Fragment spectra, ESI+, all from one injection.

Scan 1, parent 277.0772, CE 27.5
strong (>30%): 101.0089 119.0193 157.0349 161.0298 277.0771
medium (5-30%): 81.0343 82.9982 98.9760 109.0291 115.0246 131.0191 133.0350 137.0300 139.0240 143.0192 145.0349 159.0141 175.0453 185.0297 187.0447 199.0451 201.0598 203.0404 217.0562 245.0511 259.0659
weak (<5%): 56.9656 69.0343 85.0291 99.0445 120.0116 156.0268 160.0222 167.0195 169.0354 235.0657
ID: Neutral losses: H2O to 259.0659, CH4O to 245.0511, C5H8O4 to 145.0349, C6H10O4 to 131.0191.

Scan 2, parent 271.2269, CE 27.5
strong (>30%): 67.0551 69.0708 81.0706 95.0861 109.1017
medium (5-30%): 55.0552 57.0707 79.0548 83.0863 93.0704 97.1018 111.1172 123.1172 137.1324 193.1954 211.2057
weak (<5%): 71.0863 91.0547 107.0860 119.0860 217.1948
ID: Ion C16H31O3+, likely [M+H]+ of C16H30O3; structure open. (p = 0.80).
Peak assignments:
m/z 55.0552 C4H7+
m/z 57.0707 C4H9+
m/z 67.0551 C5H7+
m/z 69.0708 C5H9+
m/z 71.0863 C5H11+
m/z 79.0548 C6H7+
m/z 81.0706 C6H9+
m/z 83.0863 C6H11+
m/z 91.0547 C7H7+
m/z 93.0704 C7H9+
m/z 95.0861 C7H11+
m/z 97.1018 C7H13+
m/z 109.1017 C8H13+
m/z 111.1172 C8H15+
m/z 119.0860 C9H11+
m/z 123.1172 C9H15+
m/z 137.1324 C10H17+
m/z 193.1954 C14H25+
m/z 211.2057 C14H27O+

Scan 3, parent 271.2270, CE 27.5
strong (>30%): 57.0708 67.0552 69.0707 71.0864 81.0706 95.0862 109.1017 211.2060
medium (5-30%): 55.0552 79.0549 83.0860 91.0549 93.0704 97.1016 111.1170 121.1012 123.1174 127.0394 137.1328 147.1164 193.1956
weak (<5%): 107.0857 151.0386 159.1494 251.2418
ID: Tentatively the lipid MG 13:0 (C16H32O4, [M+H-H2O]+). (p = 0.52).
Peak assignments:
m/z 55.0552 C4H7+
m/z 57.0708 C4H9+
m/z 67.0552 C5H7+
m/z 69.0707 C5H9+
m/z 71.0864 C5H11+
m/z 79.0549 C6H7+
m/z 81.0706 C6H9+
m/z 83.0860 C6H11+
m/z 91.0549 C7H7+
m/z 93.0704 C7H9+
m/z 95.0862 C7H11+
m/z 97.1016 C7H13+
m/z 107.0857 C8H11+
m/z 109.1017 C8H13+
m/z 111.1170 C8H15+
m/z 121.1012 C9H13+
m/z 123.1174 C9H15+
m/z 137.1328 C10H17+
m/z 147.1164 C11H15+
m/z 193.1956 C14H25+
m/z 211.2060 C14H27O+

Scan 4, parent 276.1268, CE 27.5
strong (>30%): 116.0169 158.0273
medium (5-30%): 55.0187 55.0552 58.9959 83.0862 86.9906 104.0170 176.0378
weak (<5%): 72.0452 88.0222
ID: Ion formula probably C12H22NO4S+. (p = 0.58).
Peak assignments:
m/z 55.0187 C3H3O+
m/z 55.0552 C4H7+
m/z 58.9959 C2H3S+
m/z 72.0452 C3H6NO+
m/z 83.0862 C6H11+
m/z 86.9906 C3H3OS+
m/z 104.0170 C3H6NOS+
m/z 116.0169 C4H6NOS+
m/z 158.0273 C6H8NO2S+
m/z 176.0378 C6H10NO3S+

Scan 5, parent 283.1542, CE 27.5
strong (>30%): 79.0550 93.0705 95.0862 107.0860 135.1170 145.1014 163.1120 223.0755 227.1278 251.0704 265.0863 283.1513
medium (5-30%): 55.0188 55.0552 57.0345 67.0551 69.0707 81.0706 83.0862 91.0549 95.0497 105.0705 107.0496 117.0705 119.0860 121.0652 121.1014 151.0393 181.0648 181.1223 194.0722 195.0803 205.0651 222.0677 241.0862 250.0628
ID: Ion C15H23O5+, likely [M+H]+ of C15H22O5; structure open. (p = 0.78).
Peak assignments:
m/z 55.0188 C3H3O+
m/z 55.0552 C4H7+
m/z 57.0345 C3H5O+
m/z 67.0551 C5H7+
m/z 69.0707 C5H9+
m/z 79.0550 C6H7+
m/z 81.0706 C6H9+
m/z 83.0862 C6H11+
m/z 91.0549 C7H7+
m/z 93.0705 C7H9+
m/z 95.0497 C6H7O+
m/z 95.0862 C7H11+
m/z 105.0705 C8H9+
m/z 107.0496 C7H7O+
m/z 107.0860 C8H11+
m/z 117.0705 C9H9+
m/z 119.0860 C9H11+
m/z 121.0652 C8H9O+
m/z 121.1014 C9H13+
m/z 135.1170 C10H15+
m/z 145.1014 C11H13+
m/z 151.0393 C8H7O3+
m/z 163.1120 C11H15O+
m/z 181.0648 C13H9O+
m/z 181.1223 C11H17O2+
m/z 195.0803 C14H11O+
m/z 227.1278 C12H19O4+
m/z 283.1513 precursor

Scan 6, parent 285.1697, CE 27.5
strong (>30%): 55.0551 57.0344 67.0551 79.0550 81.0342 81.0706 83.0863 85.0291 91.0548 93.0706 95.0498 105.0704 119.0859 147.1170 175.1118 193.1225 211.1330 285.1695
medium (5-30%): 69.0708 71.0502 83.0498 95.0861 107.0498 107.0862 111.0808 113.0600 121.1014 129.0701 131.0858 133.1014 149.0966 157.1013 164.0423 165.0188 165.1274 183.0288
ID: Ion C15H25O5+, likely [M+H]+ of C15H24O5; structure open. (p = 0.73).
Peak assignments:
m/z 55.0551 C4H7+
m/z 57.0344 C3H5O+
m/z 67.0551 C5H7+
m/z 69.0708 C5H9+
m/z 71.0502 C4H7O+
m/z 79.0550 C6H7+
m/z 81.0342 C5H5O+
m/z 81.0706 C6H9+
m/z 83.0498 C5H7O+
m/z 83.0863 C6H11+
m/z 85.0291 C4H5O2+
m/z 91.0548 C7H7+
m/z 93.0706 C7H9+
m/z 95.0498 C6H7O+
m/z 95.0861 C7H11+
m/z 105.0704 C8H9+
m/z 107.0498 C7H7O+
m/z 107.0862 C8H11+
m/z 111.0808 C7H11O+
m/z 113.0600 C6H9O2+
m/z 119.0859 C9H11+
m/z 121.1014 C9H13+
m/z 129.0701 C10H9+
m/z 131.0858 C10H11+
m/z 133.1014 C10H13+
m/z 147.1170 C11H15+
m/z 149.0966 C10H13O+
m/z 157.1013 C12H13+
m/z 165.1274 C11H17O+
m/z 175.1118 C12H15O+
m/z 193.1225 C12H17O2+
m/z 211.1330 C12H19O3+
m/z 285.1695 precursor
Structure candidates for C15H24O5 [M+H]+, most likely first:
11% O=C(CCCCCCCc1ccco1)OCC(O)CO (in silico)
10% CCC=CCC1C(=O)CCC1CC(=O)OCC(O)CO
79% other

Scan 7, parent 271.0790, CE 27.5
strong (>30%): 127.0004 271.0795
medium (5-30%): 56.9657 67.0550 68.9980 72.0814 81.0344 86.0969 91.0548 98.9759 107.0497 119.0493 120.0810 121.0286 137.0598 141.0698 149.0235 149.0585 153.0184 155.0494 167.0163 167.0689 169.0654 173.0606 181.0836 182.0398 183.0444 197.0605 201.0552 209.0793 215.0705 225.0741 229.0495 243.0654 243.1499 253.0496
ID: Neutral losses: CH2O2 to 225.0741. Low-mass fragments fit 141.0698 C11H9+, 120.0810 C8H10N+, 107.0497 C7H7O+, 91.0548 C7H7+. Possible markers: 120.0810 (phenylalanine immonium), 91.0548 (benzyl or tropylium).

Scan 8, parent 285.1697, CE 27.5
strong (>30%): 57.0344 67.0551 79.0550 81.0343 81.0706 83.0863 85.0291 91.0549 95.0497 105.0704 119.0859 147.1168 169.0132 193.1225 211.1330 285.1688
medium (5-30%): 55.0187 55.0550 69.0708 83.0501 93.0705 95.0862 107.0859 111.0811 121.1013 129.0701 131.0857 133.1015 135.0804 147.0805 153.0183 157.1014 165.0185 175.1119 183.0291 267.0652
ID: Ion C15H25O5+, likely [M+H]+ of C15H24O5; structure open. Likely class: Fatty Acyls. (p = 0.72).
Peak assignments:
m/z 55.0187 C3H3O+
m/z 55.0550 C4H7+
m/z 57.0344 C3H5O+
m/z 67.0551 C5H7+
m/z 69.0708 C5H9+
m/z 79.0550 C6H7+
m/z 81.0343 C5H5O+
m/z 81.0706 C6H9+
m/z 83.0501 C5H7O+
m/z 83.0863 C6H11+
m/z 85.0291 C4H5O2+
m/z 91.0549 C7H7+
m/z 93.0705 C7H9+
m/z 95.0497 C6H7O+
m/z 95.0862 C7H11+
m/z 105.0704 C8H9+
m/z 107.0859 C8H11+
m/z 111.0811 C7H11O+
m/z 119.0859 C9H11+
m/z 121.1013 C9H13+
m/z 129.0701 C10H9+
m/z 131.0857 C10H11+
m/z 133.1015 C10H13+
m/z 135.0804 C9H11O+
m/z 147.0805 C10H11O+
m/z 147.1168 C11H15+
m/z 153.0183 C7H5O4+
m/z 157.1014 C12H13+
m/z 175.1119 C12H15O+
m/z 193.1225 C12H17O2+
m/z 211.1330 C12H19O3+
m/z 285.1688 precursor
Structure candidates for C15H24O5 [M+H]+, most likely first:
11% O=C(CCCCCCCc1ccco1)OCC(O)CO (in silico)
10% CCC=CCC1C(=O)CCC1CC(=O)OCC(O)CO
79% other

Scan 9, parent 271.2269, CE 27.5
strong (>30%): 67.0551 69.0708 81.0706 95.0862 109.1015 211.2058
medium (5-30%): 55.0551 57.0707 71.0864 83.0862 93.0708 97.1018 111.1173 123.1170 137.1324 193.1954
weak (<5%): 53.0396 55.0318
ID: Ion C16H31O3+, likely [M+H]+ of C16H30O3; structure open. (p = 0.80).
Peak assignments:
m/z 55.0551 C4H7+
m/z 57.0707 C4H9+
m/z 67.0551 C5H7+
m/z 69.0708 C5H9+
m/z 71.0864 C5H11+
m/z 81.0706 C6H9+
m/z 83.0862 C6H11+
m/z 93.0708 C7H9+
m/z 95.0862 C7H11+
m/z 97.1018 C7H13+
m/z 109.1015 C8H13+
m/z 111.1173 C8H15+
m/z 123.1170 C9H15+
m/z 137.1324 C10H17+
m/z 193.1954 C14H25+
m/z 211.2058 C14H27O+

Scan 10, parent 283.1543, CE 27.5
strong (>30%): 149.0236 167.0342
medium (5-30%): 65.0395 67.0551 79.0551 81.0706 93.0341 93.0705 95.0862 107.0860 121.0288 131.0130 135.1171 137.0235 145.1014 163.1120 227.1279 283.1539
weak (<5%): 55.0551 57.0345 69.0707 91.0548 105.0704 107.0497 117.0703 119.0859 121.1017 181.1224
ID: Ion C15H23O5+, likely [M+H]+ of C15H22O5; structure open. (p = 0.80).
Peak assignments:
m/z 65.0395 C5H5+
m/z 67.0551 C5H7+
m/z 79.0551 C6H7+
m/z 81.0706 C6H9+
m/z 93.0341 C6H5O+
m/z 93.0705 C7H9+
m/z 95.0862 C7H11+
m/z 107.0860 C8H11+
m/z 121.0288 C7H5O2+
m/z 121.1017 C9H13+
m/z 135.1171 C10H15+
m/z 137.0235 C7H5O3+
m/z 145.1014 C11H13+
m/z 149.0236 C8H5O3+
m/z 163.1120 C11H15O+
m/z 167.0342 C8H7O4+
m/z 181.1224 C11H17O2+
m/z 227.1279 C12H19O4+
m/z 283.1539 precursor

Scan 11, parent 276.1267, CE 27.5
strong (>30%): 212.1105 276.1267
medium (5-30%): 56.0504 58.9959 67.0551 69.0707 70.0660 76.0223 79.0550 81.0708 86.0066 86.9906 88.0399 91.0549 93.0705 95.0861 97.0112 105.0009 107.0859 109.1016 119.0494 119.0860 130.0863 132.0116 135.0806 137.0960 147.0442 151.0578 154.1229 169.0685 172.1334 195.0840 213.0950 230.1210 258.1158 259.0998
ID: Tentatively 2-(7-carboxyheptyl)-1,3-thiazolidine-4-carboxylic acid, O=C(O)CCCCCCCC1NC(C(=O)O)CS1 (C12H21NO4S, [M+H]+). Likely class: Carboxylic acids and derivatives. (p = 0.67).
Peak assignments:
m/z 56.0504 C3H6N+
m/z 58.9959 C2H3S+
m/z 67.0551 C5H7+
m/z 69.0707 C5H9+
m/z 70.0660 C4H8N+
m/z 76.0223 C2H6NS+
m/z 79.0550 C6H7+
m/z 81.0708 C6H9+
m/z 86.0066 C3H4NS+
m/z 86.9906 C3H3OS+
m/z 88.0399 C3H6NO2+
m/z 91.0549 C7H7+
m/z 93.0705 C7H9+
m/z 95.0861 C7H11+
m/z 97.0112 C5H5S+
m/z 105.0009 C3H5O2S+
m/z 107.0859 C8H11+
m/z 109.1016 C8H13+
m/z 119.0494 C8H7O+
m/z 119.0860 C9H11+
m/z 130.0863 C6H12NO2+
m/z 132.0116 C4H6NO2S+
m/z 135.0806 C9H11O+
m/z 137.0960 C9H13O+
m/z 147.0442 C9H7O2+
m/z 151.0578 C9H11S+
m/z 154.1229 C9H16NO+
m/z 169.0685 C9H13OS+
m/z 172.1334 C9H18NO2+
m/z 195.0840 C11H15OS+
m/z 212.1105 C11H18NOS+
m/z 213.0950 C11H17O2S+
m/z 230.1210 C11H20NO2S+
m/z 258.1158 C12H20NO3S+
m/z 259.0998 C12H19O4S+
m/z 276.1267 precursor
Structure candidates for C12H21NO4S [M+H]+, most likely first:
67% 2-(7-carboxyheptyl)-1,3-thiazolidine-4-carboxylic acid, O=C(O)CCCCCCCC1NC(C(=O)O)CS1
33% other

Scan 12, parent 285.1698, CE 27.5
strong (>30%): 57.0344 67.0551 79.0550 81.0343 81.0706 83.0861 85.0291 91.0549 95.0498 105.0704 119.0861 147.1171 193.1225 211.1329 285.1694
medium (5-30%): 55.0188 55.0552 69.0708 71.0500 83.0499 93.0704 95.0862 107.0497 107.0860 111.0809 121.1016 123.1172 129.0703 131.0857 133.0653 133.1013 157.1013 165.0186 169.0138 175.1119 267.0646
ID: Ion C15H25O5+, likely [M+H]+ of C15H24O5; structure open. Likely class: Fatty Acyls. (p = 0.73).
Peak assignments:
m/z 55.0188 C3H3O+
m/z 55.0552 C4H7+
m/z 57.0344 C3H5O+
m/z 67.0551 C5H7+
m/z 69.0708 C5H9+
m/z 71.0500 C4H7O+
m/z 79.0550 C6H7+
m/z 81.0343 C5H5O+
m/z 81.0706 C6H9+
m/z 83.0499 C5H7O+
m/z 83.0861 C6H11+
m/z 85.0291 C4H5O2+
m/z 91.0549 C7H7+
m/z 93.0704 C7H9+
m/z 95.0498 C6H7O+
m/z 95.0862 C7H11+
m/z 105.0704 C8H9+
m/z 107.0497 C7H7O+
m/z 107.0860 C8H11+
m/z 111.0809 C7H11O+
m/z 119.0861 C9H11+
m/z 121.1016 C9H13+
m/z 123.1172 C9H15+
m/z 129.0703 C10H9+
m/z 131.0857 C10H11+
m/z 133.0653 C9H9O+
m/z 133.1013 C10H13+
m/z 147.1171 C11H15+
m/z 157.1013 C12H13+
m/z 175.1119 C12H15O+
m/z 193.1225 C12H17O2+
m/z 211.1329 C12H19O3+
m/z 285.1694 precursor
Structure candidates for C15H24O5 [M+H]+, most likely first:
11% O=C(CCCCCCCc1ccco1)OCC(O)CO (in silico)
10% CCC=CCC1C(=O)CCC1CC(=O)OCC(O)CO
79% other

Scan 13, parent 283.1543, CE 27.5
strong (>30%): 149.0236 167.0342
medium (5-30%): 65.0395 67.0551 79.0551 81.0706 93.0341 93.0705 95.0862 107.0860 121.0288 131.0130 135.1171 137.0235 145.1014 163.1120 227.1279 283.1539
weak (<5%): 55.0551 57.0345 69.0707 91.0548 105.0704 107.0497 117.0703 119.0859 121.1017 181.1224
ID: Ion C15H23O5+, likely [M+H]+ of C15H22O5; structure open. (p = 0.80).
Peak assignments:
m/z 65.0395 C5H5+
m/z 67.0551 C5H7+
m/z 79.0551 C6H7+
m/z 81.0706 C6H9+
m/z 93.0341 C6H5O+
m/z 93.0705 C7H9+
m/z 95.0862 C7H11+
m/z 107.0860 C8H11+
m/z 121.0288 C7H5O2+
m/z 121.1017 C9H13+
m/z 135.1171 C10H15+
m/z 137.0235 C7H5O3+
m/z 145.1014 C11H13+
m/z 149.0236 C8H5O3+
m/z 163.1120 C11H15O+
m/z 167.0342 C8H7O4+
m/z 181.1224 C11H17O2+
m/z 227.1279 C12H19O4+
m/z 283.1539 precursor

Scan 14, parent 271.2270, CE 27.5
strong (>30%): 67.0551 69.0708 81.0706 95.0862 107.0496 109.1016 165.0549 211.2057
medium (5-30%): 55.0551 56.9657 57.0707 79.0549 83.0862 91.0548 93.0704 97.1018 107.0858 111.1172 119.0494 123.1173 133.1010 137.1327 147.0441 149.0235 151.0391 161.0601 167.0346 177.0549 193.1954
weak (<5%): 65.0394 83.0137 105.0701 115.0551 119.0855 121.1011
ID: Ion C16H31O3+, likely [M+H]+ of C16H30O3; structure open. (p = 0.76).
Peak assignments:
m/z 55.0551 C4H7+
m/z 57.0707 C4H9+
m/z 65.0394 C5H5+
m/z 67.0551 C5H7+
m/z 69.0708 C5H9+
m/z 79.0549 C6H7+
m/z 81.0706 C6H9+
m/z 83.0862 C6H11+
m/z 91.0548 C7H7+
m/z 93.0704 C7H9+
m/z 95.0862 C7H11+
m/z 97.1018 C7H13+
m/z 107.0496 C7H7O+
m/z 107.0858 C8H11+
m/z 109.1016 C8H13+
m/z 111.1172 C8H15+
m/z 119.0855 C9H11+
m/z 123.1173 C9H15+
m/z 133.1010 C10H13+
m/z 137.1327 C10H17+
m/z 193.1954 C14H25+
m/z 211.2057 C14H27O+

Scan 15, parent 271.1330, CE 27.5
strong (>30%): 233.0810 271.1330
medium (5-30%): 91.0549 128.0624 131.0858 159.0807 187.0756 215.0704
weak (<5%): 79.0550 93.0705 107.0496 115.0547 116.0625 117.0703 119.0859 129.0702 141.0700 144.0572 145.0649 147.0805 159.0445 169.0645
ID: Ion formula probably C17H19O3+. (p = 0.78).
Peak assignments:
m/z 79.0550 C6H7+
m/z 91.0549 C7H7+
m/z 93.0705 C7H9+
m/z 107.0496 C7H7O+
m/z 115.0547 C9H7+
m/z 117.0703 C9H9+
m/z 119.0859 C9H11+
m/z 128.0624 C10H8+•
m/z 129.0702 C10H9+
m/z 131.0858 C10H11+
m/z 141.0700 C11H9+
m/z 145.0649 C10H9O+
m/z 159.0807 C11H11O+
m/z 169.0645 C12H9O+
m/z 187.0756 C12H11O2+
m/z 215.0704 C13H11O3+
m/z 271.1330 precursor

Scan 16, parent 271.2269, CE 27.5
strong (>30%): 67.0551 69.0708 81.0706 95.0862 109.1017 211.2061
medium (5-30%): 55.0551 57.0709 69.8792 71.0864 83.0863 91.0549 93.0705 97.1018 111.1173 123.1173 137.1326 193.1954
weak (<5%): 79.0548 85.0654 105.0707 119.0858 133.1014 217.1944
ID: Ion C16H31O3+, likely [M+H]+ of C16H30O3; structure open. (p = 0.79).
Peak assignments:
m/z 55.0551 C4H7+
m/z 57.0709 C4H9+
m/z 67.0551 C5H7+
m/z 69.0708 C5H9+
m/z 71.0864 C5H11+
m/z 79.0548 C6H7+
m/z 81.0706 C6H9+
m/z 83.0863 C6H11+
m/z 91.0549 C7H7+
m/z 93.0705 C7H9+
m/z 95.0862 C7H11+
m/z 97.1018 C7H13+
m/z 105.0707 C8H9+
m/z 109.1017 C8H13+
m/z 111.1173 C8H15+
m/z 119.0858 C9H11+
m/z 123.1173 C9H15+
m/z 133.1014 C10H13+
m/z 137.1326 C10H17+
m/z 193.1954 C14H25+
m/z 211.2061 C14H27O+

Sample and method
Study organism: Rhynchosia volubilis
MS platform: Q Exactive
Title: Reference metabolome of Rhynchosia volubilis, several tissues, redundant spectra removed
